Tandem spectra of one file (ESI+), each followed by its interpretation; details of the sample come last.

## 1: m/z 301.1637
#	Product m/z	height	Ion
1	67.0545	246	C5H7+
2	81.0699	152	C6H9+
3	83.0492	233	C5H7O+
4	93.0698	235	C7H9+
5	107.0852	154	C8H11+
6	109.1011	227	C8H13+
7	111.0439	897	C6H7O2+
8	111.0804	232	C7H11O+
9	121.1010	292
10	135.1166	361	C10H15+
11	145.1011	287	C11H13+
12	149.0595	305	C9H9O2+
13	153.1273	587	C10H17O+
14	163.1116	999	C11H15O+
15	173.0962	232	C12H13O+
16	177.0545	750
17	181.0646	143
18	181.1221	984	C11H17O2+
19	191.1064	985	C12H15O2+
20	209.1169	183	C12H17O3+
21	227.1275	790	C12H19O4+
22	301.1622	403	C15H25O6+ precursor
What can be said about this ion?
Best ion formula, uncertain: C15H25O6+. Confidence 0.81. Retention 3.4 min.

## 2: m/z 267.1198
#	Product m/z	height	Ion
1	71.0494	92	C4H7O+
2	85.0648	139	C5H9O+
3	97.0648	112	C6H9O+
4	99.0439	86	C5H7O2+
5	105.0335	85	C7H5O+
6	107.0855	86	C8H11+
7	109.0647	57	C7H9O+
8	111.0805	91	C7H11O+
9	123.0800	63
10	125.0963	67
11	127.1116	102	C8H15O+
12	135.0807	69
13	151.1115	73	C10H15O+
14	163.1117	114	C11H15O+
15	169.1220	72	C10H17O2+
16	181.1221	554	C11H17O2+
17	204.1022	96
18	209.1177	77	C12H17O3+
19	249.1477	103
20	249.1849	126
21	250.1068	58
22	267.1201	999	C12H20NaO5+ precursor
What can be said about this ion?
Likely formula C12H20O5 ([M+Na]+, ion C12H20NaO5+). A better scan would help confirm this. Confidence 0.75. Retention 3.4 min.

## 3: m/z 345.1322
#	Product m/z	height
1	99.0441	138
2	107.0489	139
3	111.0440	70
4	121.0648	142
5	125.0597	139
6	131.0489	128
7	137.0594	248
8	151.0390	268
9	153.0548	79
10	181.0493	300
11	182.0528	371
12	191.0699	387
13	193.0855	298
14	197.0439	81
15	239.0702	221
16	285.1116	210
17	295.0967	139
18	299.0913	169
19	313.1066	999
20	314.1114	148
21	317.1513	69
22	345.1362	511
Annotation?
Neutral losses: CH4O to 313.1066, C2H6O to 299.0913, C2H4O2 to 285.1116. By mass alone: 153.0548 C8H9O3+, 125.0597 C7H9O2+, 121.0648 C8H9O+, 111.0440 C6H7O2+, 107.0489 C7H7O+, 99.0441 C5H7O2+. Retention 3.4 min.

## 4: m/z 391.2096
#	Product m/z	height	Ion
1	71.0495	49	C4H7O+
2	95.0488	48	C6H7O+
3	99.0440	152	C5H7O2+
4	107.0852	58	C8H11+
5	109.0649	113	C7H9O+
6	119.0856	46	C9H11+
7	121.1010	53
8	123.0804	120
9	125.0598	50	C7H9O2+
10	125.0961	45
11	135.0803	58
12	137.0600	57	C8H9O2+
13	145.1016	55	C11H13+
14	149.0963	54	C10H13O+
15	151.0392	53	C8H7O3+
16	153.0912	55	C9H13O2+
17	159.0792	44
18	167.0700	50	C9H11O3+
19	181.0498	40	C9H9O4+
20	205.1226	58	C13H17O2+
21	373.2003	62
22	391.2101	999	C20H32NaO6+ precursor
Best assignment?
Best ion formula, uncertain: C20H32NaO6+. A better scan would help confirm this. Confidence 0.80. Retention 3.4 min.

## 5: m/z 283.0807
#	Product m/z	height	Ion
1	57.0339	58	C3H5O+
2	81.0698	47	C6H9+
3	85.0284	117	C4H5O2+
4	93.0697	49	C7H9+
5	95.0491	101	C6H7O+
6	95.0853	54	C7H11+
7	97.0645	46	C6H9O+
8	99.0439	115	C5H7O2+
9	107.0852	49	C8H11+
10	111.0803	65	C7H11O+
11	121.0282	111	C7H5O2+
12	123.0439	50	C7H7O2+
13	123.0801	57
14	125.0596	76	C7H9O2+
15	139.0749	48	C8H11O2+
16	140.0469	126	C7H8O3+•
17	155.0706	72	C8H11O3+
18	181.0493	999	C9H9O4+
19	182.0533	53
20	223.1320	81
21	265.1429	65
22	283.0823	136	C13H15O7+ precursor
Identity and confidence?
Likely formula C13H14O7 ([M+H]+, ion C13H15O7+). Class: Benzene and substituted derivatives. Confidence 0.76. Retention 3.4 min.
Chance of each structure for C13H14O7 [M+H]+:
  COc1cc(C(=O)OC2COC(=O)C2)cc(OC)c1O (in silico): 0.19
  something else: 0.81

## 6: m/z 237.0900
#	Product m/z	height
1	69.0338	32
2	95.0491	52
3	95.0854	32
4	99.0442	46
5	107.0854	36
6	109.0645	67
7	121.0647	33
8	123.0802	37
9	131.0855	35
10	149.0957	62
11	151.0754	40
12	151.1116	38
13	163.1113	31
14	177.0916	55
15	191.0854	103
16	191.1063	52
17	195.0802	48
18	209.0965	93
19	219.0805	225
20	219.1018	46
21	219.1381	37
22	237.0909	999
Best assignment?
Composition C16H13O2+; not identified further. Retention 3.5 min.

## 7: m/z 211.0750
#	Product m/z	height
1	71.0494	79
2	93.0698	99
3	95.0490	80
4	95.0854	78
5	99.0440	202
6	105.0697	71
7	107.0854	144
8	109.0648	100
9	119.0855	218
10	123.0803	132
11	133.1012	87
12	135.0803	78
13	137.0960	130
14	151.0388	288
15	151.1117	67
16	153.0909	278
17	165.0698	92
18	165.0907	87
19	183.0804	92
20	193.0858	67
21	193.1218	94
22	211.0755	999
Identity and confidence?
Best ion formula, uncertain: C14H11O2+. Retention 3.5 min.

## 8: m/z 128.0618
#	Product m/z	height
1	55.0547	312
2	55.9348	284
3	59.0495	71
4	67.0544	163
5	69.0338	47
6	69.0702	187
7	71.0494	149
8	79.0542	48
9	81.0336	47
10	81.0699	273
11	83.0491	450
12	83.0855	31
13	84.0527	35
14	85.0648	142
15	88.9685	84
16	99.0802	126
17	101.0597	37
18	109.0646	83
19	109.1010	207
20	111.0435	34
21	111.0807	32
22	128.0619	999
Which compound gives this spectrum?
Likely inorganic or metal-containing ion. A better scan would help confirm this. Confidence 0.78. Retention 3.5 min.

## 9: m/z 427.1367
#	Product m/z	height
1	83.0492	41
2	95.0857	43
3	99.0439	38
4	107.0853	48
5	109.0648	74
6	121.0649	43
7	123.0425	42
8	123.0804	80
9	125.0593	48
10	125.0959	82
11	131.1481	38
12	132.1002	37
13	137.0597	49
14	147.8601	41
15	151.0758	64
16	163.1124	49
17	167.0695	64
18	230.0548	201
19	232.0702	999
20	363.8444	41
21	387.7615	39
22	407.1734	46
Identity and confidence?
By mass alone: 151.0758 C9H11O2+, 109.0648 C7H9O+. Retention 3.6 min.

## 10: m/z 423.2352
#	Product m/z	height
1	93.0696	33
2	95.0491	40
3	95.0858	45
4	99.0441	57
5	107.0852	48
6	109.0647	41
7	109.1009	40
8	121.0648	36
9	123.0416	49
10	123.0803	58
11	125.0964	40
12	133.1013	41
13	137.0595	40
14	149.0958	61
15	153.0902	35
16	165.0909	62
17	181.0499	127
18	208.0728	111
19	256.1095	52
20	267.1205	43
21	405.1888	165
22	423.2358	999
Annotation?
By mass alone: 149.0958 C10H13O+, 133.1013 C10H13+, 121.0648 C8H9O+, 109.1009 C8H13+, 109.0647 C7H9O+, 107.0852 C8H11+, 99.0441 C5H7O2+, 95.0858 C7H11+, 95.0491 C6H7O+, 93.0696 C7H9+. Retention 3.6 min.

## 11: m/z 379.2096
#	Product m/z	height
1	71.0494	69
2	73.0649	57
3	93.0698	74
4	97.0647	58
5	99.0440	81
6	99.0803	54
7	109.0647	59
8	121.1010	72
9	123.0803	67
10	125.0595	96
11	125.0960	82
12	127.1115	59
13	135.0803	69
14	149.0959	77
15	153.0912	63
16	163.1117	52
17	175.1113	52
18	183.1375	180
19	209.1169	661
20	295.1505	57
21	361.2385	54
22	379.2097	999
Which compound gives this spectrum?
Tentative formulas, best first: C21H31O6+, score 0.72. Under C21H31O6+: fragment formulas: 209.1169 C12H17O3+, 183.1375 C11H19O2+, 175.1113 C12H15O+, 163.1117 C11H15O+, 153.0912 C9H13O2+, 149.0959 C10H13O+, 127.1115 C8H15O+, 125.0595 C7H9O2+, 109.0647 C7H9O+, 99.0803 C6H11O+, 99.0440 C5H7O2+, 97.0647 C6H9O+, 93.0698 C7H9+, 73.0649 C4H9O+, 71.0494 C4H7O+. Retention 3.6 min.

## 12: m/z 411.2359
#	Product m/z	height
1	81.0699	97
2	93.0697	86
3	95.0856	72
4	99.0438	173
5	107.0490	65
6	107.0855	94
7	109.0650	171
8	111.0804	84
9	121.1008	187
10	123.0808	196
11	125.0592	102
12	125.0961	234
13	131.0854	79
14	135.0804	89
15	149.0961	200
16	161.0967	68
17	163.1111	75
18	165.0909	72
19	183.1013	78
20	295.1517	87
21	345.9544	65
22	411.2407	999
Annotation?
Tentative formulas, best first: C22H35O7+, score 0.64. Under C22H35O7+: fragment formulas: 183.1013 C10H15O3+, 165.0909 C10H13O2+, 163.1111 C11H15O+, 161.0967 C11H13O+, 149.0961 C10H13O+, 131.0854 C10H11+, 125.0592 C7H9O2+, 111.0804 C7H11O+, 109.0650 C7H9O+, 107.0855 C8H11+, 107.0490 C7H7O+, 99.0438 C5H7O2+, 95.0856 C7H11+, 93.0697 C7H9+, 81.0699 C6H9+. Retention 3.6 min.

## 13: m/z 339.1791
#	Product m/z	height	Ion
1	81.0699	173	C6H9+
2	93.0699	81	C7H9+
3	95.0491	167	C6H7O+
4	95.0855	181	C7H11+
5	99.0439	206	C5H7O2+
6	105.0699	87	C8H9+
7	107.0489	77	C7H7O+
8	109.0644	75	C7H9O+
9	111.0806	75	C7H11O+
10	119.0858	76	C9H11+
11	121.0643	144	C8H9O+
12	123.0800	187
13	125.0594	157	C7H9O2+
14	125.0959	194
15	135.0800	89
16	137.0594	225	C8H9O2+
17	151.0763	124
18	153.0903	138	C9H13O2+
19	165.0910	144	C10H13O2+
20	307.0962	240
21	321.1701	189	C18H25O5+
22	339.1783	999	C18H27O6+ precursor
Best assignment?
Best ion formula, uncertain: C18H27O6+. This ion alone may not settle the call. Confidence 0.56. Retention 3.6 min.

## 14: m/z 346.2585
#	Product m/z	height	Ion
1	55.0547	81	C4H7+
2	60.0448	999	C2H6NO+
3	83.0856	79	C6H11+
4	95.0493	75	C6H7O+
5	97.1011	164	C7H13+
6	99.0438	87	C5H7O2+
7	101.0235	73	C4H5O3+
8	107.0855	122	C8H11+
9	109.1011	71	C8H13+
10	123.0806	85
11	125.0957	222
12	130.1227	223	C7H16NO+
13	135.0804	99
14	142.1228	135	C8H16NO+
15	154.0622	74
16	160.1333	100	C8H18NO2+
17	163.1120	71	C11H15O+
18	189.1122	118	C9H17O4+
19	196.1334	91
20	211.1319	138
21	315.0850	135
22	346.2580	145	C18H36NO5+ precursor
What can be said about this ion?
Best ion formula, uncertain: C18H36NO5+. Confidence 0.59. Retention 3.6 min.

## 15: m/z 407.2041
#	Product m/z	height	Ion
1	95.0489	45	C6H7O+
2	99.0438	65	C5H7O2+
3	107.0854	48	C8H11+
4	109.0645	55	C7H9O+
5	123.0803	50
6	125.0596	49	C7H9O2+
7	125.0961	43
8	135.0802	23
9	137.0595	52	C8H9O2+
10	137.0957	22	C9H13O+
11	151.0754	37	C9H11O2+
12	153.0544	56	C8H9O3+
13	155.0700	42	C8H11O3+
14	165.0542	59	C9H9O3+
15	180.0782	44	C10H12O3+•
16	181.0493	222	C9H9O4+
17	181.0846	39
18	208.0728	182	C11H12O4+•
19	225.0752	22	C11H13O5+
20	226.0833	65	C11H14O5+•
21	389.1935	102	C20H30NaO6+
22	407.2036	999	C20H32NaO7+ precursor
Annotation?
Likely formula C20H32O7 ([M+Na]+, ion C20H32NaO7+). A better scan would help confirm this. Confidence 0.75. Retention 3.6 min.

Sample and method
Organism: Homo sapiens
Acquired on: Q Exactive
Sample metadata: extract: ethanol-water (9:1); material: stool; method: C18 reverse phase, positive mode, Q Exactive; time: visit 1; treatment: sleep restriction/sleep loss
Data set: ONR Primary - Stool
Keywords: metabolomics, GNPS, Humans, Sleep
MassIVE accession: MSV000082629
